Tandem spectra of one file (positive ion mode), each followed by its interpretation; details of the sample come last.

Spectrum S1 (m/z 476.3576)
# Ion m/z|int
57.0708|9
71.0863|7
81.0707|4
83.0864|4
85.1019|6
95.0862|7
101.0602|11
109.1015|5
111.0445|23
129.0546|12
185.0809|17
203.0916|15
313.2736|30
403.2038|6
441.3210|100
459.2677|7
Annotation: Composition C25H50NO7+; not identified further. RT = 13.0 min

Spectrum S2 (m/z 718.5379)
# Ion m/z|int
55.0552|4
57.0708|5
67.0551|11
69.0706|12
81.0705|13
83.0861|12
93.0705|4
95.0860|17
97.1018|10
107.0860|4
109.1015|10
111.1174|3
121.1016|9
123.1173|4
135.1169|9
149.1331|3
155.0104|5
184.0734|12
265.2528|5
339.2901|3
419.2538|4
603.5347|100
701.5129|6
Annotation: Composition C39H77NO8P+; not identified further. RT = 13.0 min

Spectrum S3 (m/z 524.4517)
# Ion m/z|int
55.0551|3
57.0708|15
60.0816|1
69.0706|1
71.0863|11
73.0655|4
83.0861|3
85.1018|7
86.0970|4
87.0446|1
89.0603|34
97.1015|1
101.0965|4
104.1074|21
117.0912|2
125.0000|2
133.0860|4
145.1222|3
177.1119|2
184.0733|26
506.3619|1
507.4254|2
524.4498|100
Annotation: Low-mass fragments fit 117.0912 C6H13O2+, 104.1074 C5H14NO+, 101.0965 C6H13O+, 89.0603 C4H9O2+, 86.0970 C5H12N+, 85.1018 C6H13+, 83.0861 C6H11+, 73.0655 C4H9O+, 71.0863 C5H11+, 57.0708 C4H9+, 55.0551 C4H7+. RT = 13.0 min

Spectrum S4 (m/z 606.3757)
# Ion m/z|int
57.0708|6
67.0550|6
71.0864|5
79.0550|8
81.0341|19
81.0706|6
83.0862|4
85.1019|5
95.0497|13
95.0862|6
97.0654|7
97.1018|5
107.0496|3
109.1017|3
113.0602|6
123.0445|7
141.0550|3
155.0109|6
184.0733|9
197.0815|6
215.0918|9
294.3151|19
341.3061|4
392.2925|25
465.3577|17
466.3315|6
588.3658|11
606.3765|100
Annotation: Losses from the precursor: C2H8NO4P to 465.3577. Low-mass fragments fit 141.0550 C7H9O3+, 123.0445 C7H7O2+, 113.0602 C6H9O2+, 109.1017 C8H13+, 107.0496 C7H7O+, 97.1018 C7H13+, 97.0654 C6H9O+, 95.0862 C7H11+, 95.0497 C6H7O+, 85.1019 C6H13+, 83.0862 C6H11+, 81.0706 C6H9+, 81.0341 C5H5O+, 79.0550 C6H7+, 71.0864 C5H11+, 67.0550 C5H7+, 57.0708 C4H9+. RT = 13.0 min

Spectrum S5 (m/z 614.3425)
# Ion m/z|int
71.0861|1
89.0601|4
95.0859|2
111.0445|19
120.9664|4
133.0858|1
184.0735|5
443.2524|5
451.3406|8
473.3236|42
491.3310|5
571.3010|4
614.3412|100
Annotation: Low-mass fragments fit 111.0445 C6H7O2+, 89.0601 C4H9O2+. RT = 13.0 min

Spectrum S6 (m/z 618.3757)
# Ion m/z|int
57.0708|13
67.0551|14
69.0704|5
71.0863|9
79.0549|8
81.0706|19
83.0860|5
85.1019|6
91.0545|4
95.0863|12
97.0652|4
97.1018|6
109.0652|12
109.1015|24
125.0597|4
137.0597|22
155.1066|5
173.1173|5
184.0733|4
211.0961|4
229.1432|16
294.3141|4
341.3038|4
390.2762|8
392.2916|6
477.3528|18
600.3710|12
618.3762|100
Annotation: Low-mass fragments fit 109.1015 C8H13+, 109.0652 C7H9O+, 97.1018 C7H13+, 97.0652 C6H9O+, 95.0863 C7H11+, 91.0545 C7H7+, 85.1019 C6H13+, 83.0860 C6H11+, 81.0706 C6H9+, 79.0549 C6H7+, 71.0863 C5H11+, 69.0704 C5H9+, 67.0551 C5H7+, 57.0708 C4H9+. RT = 13.0 min

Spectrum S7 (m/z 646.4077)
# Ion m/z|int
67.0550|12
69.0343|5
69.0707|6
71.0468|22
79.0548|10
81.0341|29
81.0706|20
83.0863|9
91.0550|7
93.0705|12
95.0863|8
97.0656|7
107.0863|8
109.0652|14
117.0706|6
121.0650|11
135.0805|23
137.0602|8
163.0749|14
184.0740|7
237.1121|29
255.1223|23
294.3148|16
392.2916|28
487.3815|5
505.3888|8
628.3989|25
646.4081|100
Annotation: Ranked ion formulas (unconfirmed): C35H56N3O8+ 0.09. Losses from the precursor: H2O to 628.3989. Low-mass fragments fit 121.0650 C8H9O+, 117.0706 C9H9+, 109.0652 C7H9O+, 107.0863 C8H11+, 97.0656 C6H9O+, 95.0863 C7H11+, 93.0705 C7H9+, 91.0550 C7H7+, 83.0863 C6H11+, 81.0706 C6H9+, 81.0341 C5H5O+, 79.0548 C6H7+, 69.0707 C5H9+, 69.0343 C4H5O+, 67.0550 C5H7+. RT = 13.0 min

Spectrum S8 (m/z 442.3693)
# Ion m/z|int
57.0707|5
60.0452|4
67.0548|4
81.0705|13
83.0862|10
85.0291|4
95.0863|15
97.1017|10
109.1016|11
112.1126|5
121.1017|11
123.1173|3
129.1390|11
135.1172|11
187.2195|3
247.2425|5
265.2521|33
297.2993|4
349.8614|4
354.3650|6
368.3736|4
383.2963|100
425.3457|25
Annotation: Losses from the precursor: NH3 to 425.3457, C3H9N to 383.2963. Low-mass fragments fit 135.1172 C10H15+, 129.1390 C7H17N2+, 121.1017 C9H13+, 109.1016 C8H13+, 97.1017 C7H13+, 95.0863 C7H11+, 83.0862 C6H11+, 81.0705 C6H9+. RT = 13.0 min

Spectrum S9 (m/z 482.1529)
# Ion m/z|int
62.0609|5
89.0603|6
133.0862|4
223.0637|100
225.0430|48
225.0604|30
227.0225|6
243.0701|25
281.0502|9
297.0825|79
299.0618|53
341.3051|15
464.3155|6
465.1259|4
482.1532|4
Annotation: Reads as siloxane background ion. (p = 0.95). RT = 13.1 min

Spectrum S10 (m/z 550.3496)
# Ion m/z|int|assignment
57.0345|5|C3H5O+
71.0786|17|
83.0863|5|C6H11+
85.0291|84|C4H5O2+
86.0970|16|C5H12N+
104.1074|54|C5H14NO+
124.9378|37|
124.9999|6|C2H6O4P+
142.9483|33|
155.0108|7|C3H8O5P+
159.0653|82|C7H11O4+
184.0735|100|
294.3158|28|C20H40N+
392.2928|60|C20H43NO4P+
448.3764|13|
Annotation: Best ion formula, uncertain: C27H53NO8P+. (p = 0.69). RT = 13.0 min

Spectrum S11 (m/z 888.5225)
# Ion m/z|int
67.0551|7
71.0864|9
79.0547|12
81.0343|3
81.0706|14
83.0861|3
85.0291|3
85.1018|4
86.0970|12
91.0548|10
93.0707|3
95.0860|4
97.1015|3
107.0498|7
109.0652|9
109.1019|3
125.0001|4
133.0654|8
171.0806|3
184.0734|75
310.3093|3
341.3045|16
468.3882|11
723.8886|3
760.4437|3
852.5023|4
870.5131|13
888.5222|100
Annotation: Low-mass fragments fit 109.0652 C7H9O+, 107.0498 C7H7O+, 95.0860 C7H11+, 91.0548 C7H7+, 86.0970 C5H12N+, 81.0706 C6H9+, 79.0547 C6H7+, 71.0864 C5H11+, 67.0551 C5H7+. RT = 13.0 min

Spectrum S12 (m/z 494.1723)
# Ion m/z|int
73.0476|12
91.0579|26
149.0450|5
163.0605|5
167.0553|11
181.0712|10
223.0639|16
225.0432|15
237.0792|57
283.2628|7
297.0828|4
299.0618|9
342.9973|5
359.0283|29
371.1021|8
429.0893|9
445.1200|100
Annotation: Reads as siloxane background ion. (p = 0.95). RT = 13.0 min

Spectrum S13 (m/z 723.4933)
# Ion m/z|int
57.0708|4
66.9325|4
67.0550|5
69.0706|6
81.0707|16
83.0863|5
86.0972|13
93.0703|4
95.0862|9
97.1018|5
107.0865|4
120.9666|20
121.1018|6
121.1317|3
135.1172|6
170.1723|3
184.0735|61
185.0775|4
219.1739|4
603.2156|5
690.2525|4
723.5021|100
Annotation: Low-mass fragments fit 135.1172 C10H15+, 121.1018 C9H13+, 107.0865 C8H11+, 97.1018 C7H13+, 95.0862 C7H11+, 93.0703 C7H9+, 86.0972 C5H12N+, 83.0863 C6H11+, 81.0707 C6H9+, 69.0706 C5H9+, 67.0550 C5H7+, 57.0708 C4H9+. RT = 13.0 min

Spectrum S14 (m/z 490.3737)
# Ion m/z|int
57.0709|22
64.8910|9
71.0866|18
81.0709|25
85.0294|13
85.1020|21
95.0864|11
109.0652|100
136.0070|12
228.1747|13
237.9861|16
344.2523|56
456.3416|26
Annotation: Ranked ion formulas (unconfirmed): C26H52NO7+ 0.48. Low-mass fragments fit 109.0652 C7H9O+, 95.0864 C7H11+, 85.1020 C6H13+, 85.0294 C4H5O2+, 81.0709 C6H9+. RT = 13.1 min

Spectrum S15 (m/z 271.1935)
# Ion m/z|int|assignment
57.0707|13|C4H9+
71.0863|4|C5H11+
103.0065|28|C3H4ClN2+
112.1083|3|
203.0103|4|
271.1935|100|C15H28ClN2+ precursor
Annotation: Ion C15H28ClN2+, likely [M+H]+ of C15H27ClN2; structure open. (p = 0.89). RT = 13.0 min.
Structure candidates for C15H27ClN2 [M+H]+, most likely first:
- 2-chloro-1-dodecylimidazole, CCCCCCCCCCCCn1ccnc1Cl: 0.40
- not listed: 0.60

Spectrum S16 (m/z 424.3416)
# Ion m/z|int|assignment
67.0550|13|C5H7+
69.0707|7|C5H9+
79.0551|7|C6H7+
81.0706|19|C6H9+
89.0602|9|
91.0548|9|C7H7+
93.0703|14|C7H9+
95.0861|19|C7H11+
105.0703|14|C8H9+
107.0859|10|C8H11+
109.1014|10|C8H13+
119.0856|14|C9H11+
121.1015|22|C9H13+
131.0857|13|C10H11+
133.1014|12|C10H13+
135.1169|17|C10H15+
137.1325|6|C10H17+
145.1013|8|C11H13+
147.1170|7|C11H15+
175.1486|7|C13H19+
185.1326|7|C14H17+
203.1794|10|C15H23+
217.1956|9|C16H25+
239.1501|10|
297.2573|22|
315.2682|49|C22H35O+
389.3049|7|
407.3149|100|
Annotation: Composition C25H46NO4+; not identified further. (p = 0.99). RT = 13.0 min

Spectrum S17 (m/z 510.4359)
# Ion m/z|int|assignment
57.0707|16|C4H9+
69.0707|2|
71.0863|14|C5H11+
73.0655|2|
83.0864|2|
85.1019|10|C6H13+
89.0603|61|
97.1017|4|C7H13+
104.1078|4|
133.0860|19|
184.0734|4|
369.3282|6|
493.4100|57|C27H57O7+
510.4380|100|C27H60NO7+ precursor
Annotation: [M+NH4]+ of C27H56O7; a weak lead is CCCCCCCCCCCCCCCOCCOCCOCCOCCOCCOCCO or something close to it. Class: Organooxygen compounds. (p = 0.56). RT = 13.0 min.
Structure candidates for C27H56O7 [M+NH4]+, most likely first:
- CCCCCCCCCCCCCCCOCCOCCOCCOCCOCCOCCO: 0.56
- not listed: 0.44

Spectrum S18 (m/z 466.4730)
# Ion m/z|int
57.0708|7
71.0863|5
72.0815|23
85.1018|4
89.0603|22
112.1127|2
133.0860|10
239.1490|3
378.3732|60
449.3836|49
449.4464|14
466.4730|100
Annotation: Ion C29H60N3O+, likely [M+H]+ of C29H59N3O; structure open. RT = 13.0 min

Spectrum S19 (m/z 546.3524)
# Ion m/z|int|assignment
71.0469|6|
71.0511|2|
86.0970|10|C5H12N+
104.1074|49|C5H14NO+
146.9818|16|C2H5NaO4P+
185.0808|4|C9H13O4+
341.3057|9|C21H41O3+
487.2794|18|C23H45NaO7P+
546.3528|100|C26H54NNaO7P+ precursor
Annotation: Ion C26H54NNaO7P+, likely [M+Na]+ of C26H54NO7P; structure open. (p = 0.96). RT = 13.0 min

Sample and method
Sample origin: Mus musculus
Instrument: Q Exactive
This injection: extract: chloroform lipid extract, 3x diluted; method: reverse phase LC, Q Exactive, positive mode; material: whole brain; genotype: wild type
Study: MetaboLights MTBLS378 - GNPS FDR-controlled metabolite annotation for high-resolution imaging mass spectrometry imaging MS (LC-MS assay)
